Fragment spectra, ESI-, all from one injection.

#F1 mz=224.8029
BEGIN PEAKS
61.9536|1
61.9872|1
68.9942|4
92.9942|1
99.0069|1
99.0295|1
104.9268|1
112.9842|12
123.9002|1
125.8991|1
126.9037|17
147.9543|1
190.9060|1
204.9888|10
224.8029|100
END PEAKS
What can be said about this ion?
Likely inorganic or metal-containing ion. (p = 0.80). tR 2.4 min. CE 30.

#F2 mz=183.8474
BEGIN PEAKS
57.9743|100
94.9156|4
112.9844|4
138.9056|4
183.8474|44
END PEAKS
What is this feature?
Likely inorganic or metal-containing ion. (p = 0.80). tR 3.0 min. CE 30.

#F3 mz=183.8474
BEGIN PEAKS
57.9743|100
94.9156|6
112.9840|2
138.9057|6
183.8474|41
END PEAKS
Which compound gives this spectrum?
Likely inorganic or metal-containing ion. (p = 0.80). tR 2.4 min. CE 30.

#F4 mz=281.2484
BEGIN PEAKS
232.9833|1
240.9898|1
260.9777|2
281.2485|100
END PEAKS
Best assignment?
The ion is C18H33O2-. tR 2.3 min. CE 30.

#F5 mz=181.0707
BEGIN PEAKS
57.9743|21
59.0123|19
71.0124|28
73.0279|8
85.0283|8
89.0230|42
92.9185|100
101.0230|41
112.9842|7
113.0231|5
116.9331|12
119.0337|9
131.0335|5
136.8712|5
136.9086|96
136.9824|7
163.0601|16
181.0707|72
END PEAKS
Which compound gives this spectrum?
The ion is C6H13O6-. The spectrum may be mixed. tR 2.4 min. CE 30.

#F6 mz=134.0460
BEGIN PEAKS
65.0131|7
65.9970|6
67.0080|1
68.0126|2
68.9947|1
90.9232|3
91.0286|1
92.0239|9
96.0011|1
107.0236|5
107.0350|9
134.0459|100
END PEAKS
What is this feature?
Neutral losses: HCN to 107.0350. Low-mass fragments fit 107.0350 C3H7O4-. tR 2.5 min. CE 30.

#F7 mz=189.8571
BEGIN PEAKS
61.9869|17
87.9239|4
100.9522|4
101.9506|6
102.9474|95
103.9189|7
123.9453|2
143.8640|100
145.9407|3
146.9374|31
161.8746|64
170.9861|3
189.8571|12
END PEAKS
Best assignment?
Likely inorganic or metal-containing ion. (p = 0.80). tR 2.4 min. CE 30.

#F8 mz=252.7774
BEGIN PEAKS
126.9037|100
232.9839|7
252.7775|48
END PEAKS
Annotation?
Likely inorganic or metal-containing ion. (p = 0.80). tR 3.1 min. CE 30.

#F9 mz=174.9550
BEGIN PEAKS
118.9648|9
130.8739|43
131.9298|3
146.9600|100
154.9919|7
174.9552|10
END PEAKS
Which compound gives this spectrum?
Likely inorganic or metal-containing ion. (p = 0.80). tR 2.3 min. CE 30.

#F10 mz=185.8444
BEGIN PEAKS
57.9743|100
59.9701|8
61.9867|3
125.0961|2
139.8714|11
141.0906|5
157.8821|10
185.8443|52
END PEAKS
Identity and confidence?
Likely inorganic or metal-containing ion. (p = 0.80). tR 3.0 min. CE 30.

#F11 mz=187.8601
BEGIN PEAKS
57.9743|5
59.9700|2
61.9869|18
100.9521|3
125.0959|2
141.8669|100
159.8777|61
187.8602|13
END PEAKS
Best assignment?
Likely inorganic or metal-containing ion. (p = 0.80). tR 2.5 min. CE 30.

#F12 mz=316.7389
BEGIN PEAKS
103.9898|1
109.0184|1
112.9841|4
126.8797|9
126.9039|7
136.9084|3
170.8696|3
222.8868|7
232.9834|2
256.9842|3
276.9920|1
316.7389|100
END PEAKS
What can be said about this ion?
Likely inorganic or metal-containing ion. (p = 0.80). tR 2.5 min. CE 30.

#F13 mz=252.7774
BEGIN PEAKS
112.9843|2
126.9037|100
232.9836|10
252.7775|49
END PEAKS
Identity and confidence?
Likely inorganic or metal-containing ion. (p = 0.80). tR 2.5 min. CE 30.

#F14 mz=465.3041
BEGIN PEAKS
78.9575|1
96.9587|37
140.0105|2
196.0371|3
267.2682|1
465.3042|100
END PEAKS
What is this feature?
The ion is C27H45O4S-. tR 2.4 min. CE 30.

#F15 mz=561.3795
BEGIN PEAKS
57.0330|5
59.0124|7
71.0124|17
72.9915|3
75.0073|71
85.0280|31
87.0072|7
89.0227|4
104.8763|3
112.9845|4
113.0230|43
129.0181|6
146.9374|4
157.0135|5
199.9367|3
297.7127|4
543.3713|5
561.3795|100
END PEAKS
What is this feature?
C33H53O7-; most likely C33H54O7 as [M-H]-. No structure assigned. tR 2.8 min. CE 30.

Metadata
Species: Homo sapiens
Instrument: Thermo LTQ XL
Material: lung tissue
Method: reversed phase C18 UPLC, LTQ XL
Run details: chromatography: Reversed phase; ACQUITY UPLC BEH C18 (50 x 2.1mm,1.7um)
Project: Tissue Lipidomic Profiling for Detection of Non-Small Cell Lung Cancer
Repository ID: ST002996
